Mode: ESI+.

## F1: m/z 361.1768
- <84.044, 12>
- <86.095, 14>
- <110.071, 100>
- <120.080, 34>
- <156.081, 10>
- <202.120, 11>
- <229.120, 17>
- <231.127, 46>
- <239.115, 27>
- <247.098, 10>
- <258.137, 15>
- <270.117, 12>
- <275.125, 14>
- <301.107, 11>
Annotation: By mass alone: 156.081 C11H10N+, 86.095 C5H12N+. No formula scored well. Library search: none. Retention 2.9 min.

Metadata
Organism: Homo sapiens
Mass spectrometer: maXis
Clinical group: cystic fibrosis
Material: sputum
Extract: ethyl acetate and methanol
Method: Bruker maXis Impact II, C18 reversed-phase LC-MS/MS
Project: Longitudinal CF Sputum Samples
Tags: Cystic Fibrosis
Accession: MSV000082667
